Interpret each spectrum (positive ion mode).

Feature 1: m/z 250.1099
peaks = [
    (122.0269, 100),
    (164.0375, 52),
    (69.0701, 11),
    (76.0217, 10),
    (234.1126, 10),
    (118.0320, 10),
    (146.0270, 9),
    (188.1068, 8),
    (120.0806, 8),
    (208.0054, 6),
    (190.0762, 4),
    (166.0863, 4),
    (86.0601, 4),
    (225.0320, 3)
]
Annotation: Likely formula C10H19NO4S ([M+H]+, ion C10H20NO4S+). Class: Carboxylic acids and derivatives. Estimated probability 0.72. tR 1.3 min.
Peak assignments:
69.0701 = C5H9+
76.0217 = C2H6NS+
118.0320 = C4H8NOS+
120.0806 = C8H10N+
122.0269 = C3H8NO2S+
146.0270 = C5H8NO2S+
164.0375 = C5H10NO3S+
Possible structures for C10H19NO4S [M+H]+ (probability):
N-acetylfelinine*, CC(=O)NC(CSC(C)(C)CCO)C(=O)O 0.18
something else 0.82

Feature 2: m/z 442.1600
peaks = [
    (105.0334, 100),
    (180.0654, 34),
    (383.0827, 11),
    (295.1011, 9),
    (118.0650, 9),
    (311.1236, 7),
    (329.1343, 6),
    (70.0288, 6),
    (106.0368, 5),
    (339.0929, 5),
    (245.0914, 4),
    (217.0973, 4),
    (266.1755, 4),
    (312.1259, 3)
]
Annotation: Small ions: 118.0650 C8H8N+, 70.0288 C3H4NO+. Formula: undetermined. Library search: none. tR 1.3 min.

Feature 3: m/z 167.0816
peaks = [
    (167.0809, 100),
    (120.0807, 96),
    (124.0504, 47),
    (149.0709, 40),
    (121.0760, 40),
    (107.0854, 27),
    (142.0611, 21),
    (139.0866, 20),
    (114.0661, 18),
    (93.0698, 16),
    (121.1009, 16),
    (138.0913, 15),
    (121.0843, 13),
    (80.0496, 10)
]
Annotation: Likely formula C8H10N2O2 ([M+H]+, ion C8H11N2O2+). tR 1.3 min.

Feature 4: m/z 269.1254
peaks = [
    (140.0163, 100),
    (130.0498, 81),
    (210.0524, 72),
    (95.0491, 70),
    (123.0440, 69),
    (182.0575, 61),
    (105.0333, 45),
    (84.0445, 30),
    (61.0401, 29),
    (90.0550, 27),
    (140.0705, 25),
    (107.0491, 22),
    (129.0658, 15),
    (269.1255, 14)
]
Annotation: Tentative composition C14H18N2NaO2+. Another ion of the same compound would help confirm this. Estimated probability 0.65. tR 1.3 min.
Peak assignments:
84.0445 = C4H6NO+
90.0550 = C3H8NO2+
95.0491 = C6H7O+
105.0333 = C7H5O+
107.0491 = C7H7O+
123.0440 = C7H7O2+
129.0658 = C5H9N2O2+
130.0498 = C6H7N2Na+•
140.0705 = C7H10NO2+
182.0575 = C10H9NNaO+
210.0524 = C11H9NNaO2+
269.1255 = precursor

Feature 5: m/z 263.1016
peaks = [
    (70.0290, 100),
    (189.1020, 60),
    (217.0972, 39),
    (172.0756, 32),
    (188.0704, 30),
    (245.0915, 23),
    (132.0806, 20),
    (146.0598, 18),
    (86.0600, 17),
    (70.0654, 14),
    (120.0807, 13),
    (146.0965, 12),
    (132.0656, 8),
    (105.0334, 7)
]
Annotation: Tentative composition C13H15N2O4+. This scan alone may not settle the call. Estimated probability 0.73. tR 1.3 min.
Peak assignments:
70.0290 = C3H4NO+
70.0654 = C4H8N+
86.0600 = C4H8NO+
105.0334 = C7H5O+
120.0807 = C8H10N+
132.0656 = C5H10NO3+
132.0806 = C9H10N+
146.0598 = C9H8NO+
146.0965 = C10H12N+
172.0756 = C11H10NO+
188.0704 = C11H10NO2+
189.1020 = C11H13N2O+
217.0972 = C12H13N2O2+
245.0915 = C13H13N2O3+
Possible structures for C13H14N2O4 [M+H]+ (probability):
O=C(O)CC1NC(=O)C(Cc2ccccc2)NC1=O 0.15
2-(3-amino-2,5-dioxopyrrolidin-1-yl)-3-phenylpropanoic acid, NC1CC(=O)N(C(Cc2ccccc2)C(=O)O)C1=O 0.03
6-amino-3-benzyl-1,4-oxazocane-2,5,8-trione, NC1CC(=O)OC(=O)C(Cc2ccccc2)NC1=O 0.03
something else 0.79

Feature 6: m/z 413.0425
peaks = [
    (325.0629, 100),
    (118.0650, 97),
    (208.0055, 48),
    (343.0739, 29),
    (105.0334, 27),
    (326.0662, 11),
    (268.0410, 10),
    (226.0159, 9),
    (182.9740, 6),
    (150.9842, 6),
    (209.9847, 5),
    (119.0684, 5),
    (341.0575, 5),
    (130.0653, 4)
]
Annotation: Likely iron adduct ion: FeC18H17N2O6+. Estimated probability 0.65. tR 1.3 min.

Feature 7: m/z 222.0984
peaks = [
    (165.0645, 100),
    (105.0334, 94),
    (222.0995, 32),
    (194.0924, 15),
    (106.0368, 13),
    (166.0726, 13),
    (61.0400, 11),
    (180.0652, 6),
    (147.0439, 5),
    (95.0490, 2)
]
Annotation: Tentatively Isosepiapterin, CCC(=O)C1=Nc2c([nH]c(N)nc2=O)NC1 (C9H11N5O2, [M+H]+). Class: Pteridines and derivatives. Estimated probability 0.64. tR 1.3 min.
Peak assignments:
165.0645 = C6H7N5O+•
166.0726 = C6H8N5O+
222.0995 = precursor
Possible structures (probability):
Isosepiapterin, CCC(=O)C1=Nc2c([nH]c(N)nc2=O)NC1 as [M+H]+ 0.64
Dihydrobiopterin, CC(O)C(O)C1=Nc2c([nH]c(N)nc2=O)NC1 as [M+H-H2O]+ 0.08
something else 0.28

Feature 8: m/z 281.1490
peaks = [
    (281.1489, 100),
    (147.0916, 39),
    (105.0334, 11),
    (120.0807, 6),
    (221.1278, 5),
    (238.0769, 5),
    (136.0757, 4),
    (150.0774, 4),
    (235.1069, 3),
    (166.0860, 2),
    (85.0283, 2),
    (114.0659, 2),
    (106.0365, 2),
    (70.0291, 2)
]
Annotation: Mass differences fit C2H4O2 to 221.1278. Small ions: 150.0774 C6H8N5+, 147.0916 C9H11N2+, 136.0757 C8H10NO+, 120.0807 C8H10N+, 114.0659 C4H8N3O+, 85.0283 C4H5O2+. Often a marker: 120.0807 (phenylalanine immonium); isomers are possible. Ranked ion formulas (unconfirmed): C14H21N2O4+ 0.47. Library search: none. tR 1.3 min.

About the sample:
Organism or sample type: Homo sapiens
MS platform: Q Exactive
Preparation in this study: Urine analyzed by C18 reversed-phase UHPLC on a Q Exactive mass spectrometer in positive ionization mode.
Material: urine
Clinical group: type 1 diabetes
Method: C18 RP-UHPLC positive mode, Q Exactive
Dataset: SEED Grants - - Urine
Accession: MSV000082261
